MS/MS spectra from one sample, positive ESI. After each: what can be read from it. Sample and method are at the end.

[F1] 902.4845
70.0655:966 "C4H8N+"
86.0966:1000 "C5H12N+"
173.0923:536 "C7H13N2O3+"
185.0925:340 "C8H13N2O3+"
185.1286:306 "C9H17N2O2+"
197.1286:339 "C10H17N2O2+"
215.1395:485 "C10H19N2O3+"
286.1764:301 "C13H24N3O4+"
304.1504:645 "C12H22N3O6+"
308.1602:346 "C15H22N3O4+"
326.1715:289
375.1879:244
397.2086:264
486.2555:248
Assignment: Best ion formula, uncertain: C39H68N9O15+. (p = 0.66). Observed at 2.8 min.

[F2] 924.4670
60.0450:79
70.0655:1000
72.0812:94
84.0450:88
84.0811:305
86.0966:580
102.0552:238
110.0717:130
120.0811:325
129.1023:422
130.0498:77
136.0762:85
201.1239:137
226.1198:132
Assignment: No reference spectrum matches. No confident formula. Small ions: 136.0762 C8H10NO+, 130.0498 C5H8NO3+, 120.0811 C8H10N+, 110.0717 C5H8N3+, 102.0552 C4H8NO2+, 86.0966 C5H12N+, 84.0811 C5H10N+, 84.0450 C4H6NO+, 72.0812 C4H10N+, 70.0655 C4H8N+, 60.0450 C2H6NO+. Observed at 2.8 min.

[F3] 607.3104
70.0655:1000 "C4H8N+"
72.0811:372 "C4H10N+"
84.0446:153 "C4H6NO+"
84.0810:156 "C5H10N+"
86.0966:881 "C5H12N+"
101.0711:182 "C4H9N2O+"
110.0714:201 "C5H8N3+"
120.0810:367 "C8H10N+"
129.1024:159
136.0760:168 "C8H10NO+"
183.1495:237 "C10H19N2O+"
187.1444:590 "C9H19N2O2+"
211.1446:152 "C11H19N2O2+"
215.1394:169 "C10H19N2O3+"
Assignment: Ion C28H43N6O9+, likely [M+H]+ of C28H42N6O9; structure open. A better scan would help confirm this. (p = 0.82). Observed at 2.8 min.
Structure candidates for C28H42N6O9 [M+H]+, most likely first: CCC(C)C(NC(=O)C(CC(=O)O)NC(=O)C(CC(N)=O)NC(=O)C(NC(=O)C(N)Cc1ccccc1)C(C)C)C(=O)O (in silico) 6%; CC(C)CC(NC(=O)C(CC(=O)O)NC(=O)C(CC(N)=O)NC(=O)C(NC(=O)C(N)Cc1ccccc1)C(C)C)C(=O)O (in silico) 4%; none of these 90%

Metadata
Source: Mus musculus
MS platform: Q Exactive
Sample: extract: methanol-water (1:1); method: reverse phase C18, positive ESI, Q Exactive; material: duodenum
Title: ABX 3D Mouse Plates 1-16
Tags: 3DMouse
